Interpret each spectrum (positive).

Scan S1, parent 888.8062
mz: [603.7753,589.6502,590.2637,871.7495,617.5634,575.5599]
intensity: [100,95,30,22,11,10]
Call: Best ion formula, uncertain: C56H106NO6+. tR 28.0 min.

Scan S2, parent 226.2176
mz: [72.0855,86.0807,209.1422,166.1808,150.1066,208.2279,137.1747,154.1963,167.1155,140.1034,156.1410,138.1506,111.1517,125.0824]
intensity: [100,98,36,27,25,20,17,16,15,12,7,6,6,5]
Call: Best ion formula, uncertain: C14H28NO+. A better scan would help confirm this. Much of the strong signal is not assigned to this ion. tR 28.0 min.

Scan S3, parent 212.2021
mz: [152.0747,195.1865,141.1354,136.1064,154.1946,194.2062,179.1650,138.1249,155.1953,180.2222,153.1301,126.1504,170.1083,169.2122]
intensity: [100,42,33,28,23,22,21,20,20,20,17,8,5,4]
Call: Best ion formula, uncertain: C13H26NO+. A better scan would help confirm this. Much of the strong signal is not assigned to this ion. tR 28.1 min.

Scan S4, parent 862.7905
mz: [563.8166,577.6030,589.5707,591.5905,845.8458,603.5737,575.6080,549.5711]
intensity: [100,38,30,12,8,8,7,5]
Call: Best ion formula, uncertain: C54H104NO6+. A better scan would help confirm this. Much of the strong signal is not assigned to this ion. tR 28.1 min.

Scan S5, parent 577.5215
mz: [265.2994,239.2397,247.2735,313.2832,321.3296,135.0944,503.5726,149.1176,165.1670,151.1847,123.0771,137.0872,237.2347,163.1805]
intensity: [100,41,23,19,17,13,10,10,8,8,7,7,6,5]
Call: Composition C37H69O4+; not identified further. A better scan would help confirm this. Much of the strong signal is not assigned to this ion. tR 28.3 min.

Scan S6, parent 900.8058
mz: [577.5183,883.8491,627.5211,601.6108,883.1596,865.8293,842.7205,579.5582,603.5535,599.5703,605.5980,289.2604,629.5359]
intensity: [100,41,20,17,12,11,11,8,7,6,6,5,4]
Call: Best ion formula, uncertain: C57H106NO6+. tR 28.1 min.

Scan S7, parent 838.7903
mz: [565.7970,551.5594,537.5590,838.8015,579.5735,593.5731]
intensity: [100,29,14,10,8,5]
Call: Best ion formula, uncertain: C52H104NO6+. Much of the strong signal is not assigned to this ion. tR 28.4 min.

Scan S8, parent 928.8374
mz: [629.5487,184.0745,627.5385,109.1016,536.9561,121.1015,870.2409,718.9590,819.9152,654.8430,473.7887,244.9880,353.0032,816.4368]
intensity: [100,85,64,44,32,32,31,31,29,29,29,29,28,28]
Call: Small ions: 121.1015 C9H13+, 109.1016 C8H13+. tR 28.4 min.

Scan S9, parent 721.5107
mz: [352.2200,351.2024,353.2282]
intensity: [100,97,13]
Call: Candidate ion formulas, none certain: C38H73O12+, score 0.13. tR 28.0 min.

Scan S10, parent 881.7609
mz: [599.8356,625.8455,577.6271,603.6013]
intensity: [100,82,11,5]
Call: Composition C55H102NaO6+; not identified further. A better scan would help confirm this. Much of the strong signal is not assigned to this ion. tR 28.2 min.

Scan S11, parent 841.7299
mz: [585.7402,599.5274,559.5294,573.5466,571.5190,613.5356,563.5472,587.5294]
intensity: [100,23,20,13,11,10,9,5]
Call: Composition C52H98NaO6+; not identified further. A better scan would help confirm this. Much of the strong signal is not assigned to this ion. tR 28.1 min.

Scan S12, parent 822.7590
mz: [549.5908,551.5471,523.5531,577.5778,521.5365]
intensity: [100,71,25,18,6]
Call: Composition C51H100NO6+; not identified further. A better scan would help confirm this. tR 27.9 min.

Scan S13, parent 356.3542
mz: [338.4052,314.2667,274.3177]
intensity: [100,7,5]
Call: Composition C22H46NO2+; not identified further. Much of the strong signal is not assigned to this ion. tR 28.1 min.

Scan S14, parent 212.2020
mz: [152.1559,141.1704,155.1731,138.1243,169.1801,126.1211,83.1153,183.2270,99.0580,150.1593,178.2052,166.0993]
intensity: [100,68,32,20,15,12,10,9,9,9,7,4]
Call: Best ion formula, uncertain: C13H26NO+. A better scan would help confirm this. Much of the strong signal is not assigned to this ion. tR 28.4 min.

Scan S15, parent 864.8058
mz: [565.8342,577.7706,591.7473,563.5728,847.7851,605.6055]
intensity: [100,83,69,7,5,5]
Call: Best ion formula, uncertain: C54H106NO6+. tR 28.4 min.

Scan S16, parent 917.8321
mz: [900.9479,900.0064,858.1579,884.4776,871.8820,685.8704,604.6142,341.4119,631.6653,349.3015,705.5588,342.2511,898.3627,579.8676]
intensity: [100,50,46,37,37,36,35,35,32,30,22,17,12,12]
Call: Best ion formula, uncertain: C57H109N2O6+. This ion alone may not settle the call. Much of the strong signal is not assigned to this ion. tR 28.2 min.

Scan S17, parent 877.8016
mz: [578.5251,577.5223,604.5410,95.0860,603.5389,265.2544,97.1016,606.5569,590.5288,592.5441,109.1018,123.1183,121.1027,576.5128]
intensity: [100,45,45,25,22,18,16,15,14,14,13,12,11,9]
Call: Best ion formula, uncertain: C54H105N2O6+. This ion alone may not settle the call. tR 28.1 min.
Peak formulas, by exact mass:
603.5389 C39H71O4+
590.5288 C38H70O4+•
577.5223 C37H69O4+
265.2544 C18H33O+
123.1183 C9H15+
121.1027 C9H13+
109.1018 C8H13+
97.1016 C7H13+
95.0860 C7H11+

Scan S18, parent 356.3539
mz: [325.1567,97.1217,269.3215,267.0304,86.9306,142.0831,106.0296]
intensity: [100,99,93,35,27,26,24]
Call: Composition C22H46NO2+; not identified further. tR 28.2 min.

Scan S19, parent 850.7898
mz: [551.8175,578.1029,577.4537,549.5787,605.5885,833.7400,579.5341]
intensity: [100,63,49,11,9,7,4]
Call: Best ion formula, uncertain: C53H104NO6+. Much of the strong signal is not assigned to this ion. tR 28.2 min.

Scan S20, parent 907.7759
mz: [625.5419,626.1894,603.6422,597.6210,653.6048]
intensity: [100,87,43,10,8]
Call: Composition C57H104NaO6+; not identified further. A better scan would help confirm this. tR 28.2 min.

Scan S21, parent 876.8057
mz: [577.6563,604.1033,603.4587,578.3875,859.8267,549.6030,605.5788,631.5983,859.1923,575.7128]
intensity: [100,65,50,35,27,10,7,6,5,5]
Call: Best ion formula, uncertain: C55H106NO6+. Much of the strong signal is not assigned to this ion. tR 28.2 min.

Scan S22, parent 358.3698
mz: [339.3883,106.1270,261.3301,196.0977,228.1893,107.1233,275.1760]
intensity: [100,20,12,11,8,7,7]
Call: Best ion formula, uncertain: C22H48NO2+. tR 28.1 min.

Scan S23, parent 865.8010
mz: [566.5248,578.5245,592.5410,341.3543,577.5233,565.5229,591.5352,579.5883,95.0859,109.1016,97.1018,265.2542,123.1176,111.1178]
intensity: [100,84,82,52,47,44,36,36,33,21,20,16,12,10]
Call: Best ion formula, uncertain: C53H105N2O6+. A better scan would help confirm this. tR 28.3 min.
Peak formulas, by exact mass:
591.5352 C33H71N2O6+
577.5233 C37H69O4+
565.5229 C36H69O4+
341.3543 C21H45N2O+
265.2542 C18H33O+
123.1176 C9H15+
111.1178 C8H15+
109.1016 C8H13+
97.1018 C7H13+
95.0859 C7H11+

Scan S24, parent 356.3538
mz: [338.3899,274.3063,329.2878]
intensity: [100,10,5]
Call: Composition C22H46NO2+; not identified further. Much of the strong signal is not assigned to this ion. tR 28.4 min.

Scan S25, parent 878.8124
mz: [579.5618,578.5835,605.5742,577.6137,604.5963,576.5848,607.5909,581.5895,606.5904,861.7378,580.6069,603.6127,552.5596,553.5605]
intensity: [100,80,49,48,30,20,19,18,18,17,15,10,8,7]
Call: Composition C55H106NO6+; not identified further. The selected precursor is its M+2 isotope peak. tR 28.4 min.

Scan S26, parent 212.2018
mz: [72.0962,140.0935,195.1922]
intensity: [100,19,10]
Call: Best ion formula, uncertain: C13H26NO+. Much of the strong signal is not assigned to this ion. tR 28.0 min.

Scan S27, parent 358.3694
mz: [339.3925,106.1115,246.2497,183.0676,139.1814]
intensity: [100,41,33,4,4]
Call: Best ion formula, uncertain: C22H48NO2+. tR 28.3 min.

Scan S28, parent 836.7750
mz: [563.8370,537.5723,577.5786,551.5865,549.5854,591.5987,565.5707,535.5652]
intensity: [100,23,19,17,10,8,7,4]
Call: Best ion formula, uncertain: C52H102NO6+. A better scan would help confirm this. Much of the strong signal is not assigned to this ion. tR 28.1 min.

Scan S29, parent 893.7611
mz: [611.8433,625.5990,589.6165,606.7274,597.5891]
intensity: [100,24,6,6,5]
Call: Best ion formula, uncertain: C56H102NaO6+. A better scan would help confirm this. Much of the strong signal is not assigned to this ion. tR 28.1 min.

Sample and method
Organism or sample type: Homo sapiens
Acquired on: LTQ Orbitrap Velos
Treatment: viral protein NSP6 plasmid
Material: cells
Strain: HEK293T
Time: 48 h
Data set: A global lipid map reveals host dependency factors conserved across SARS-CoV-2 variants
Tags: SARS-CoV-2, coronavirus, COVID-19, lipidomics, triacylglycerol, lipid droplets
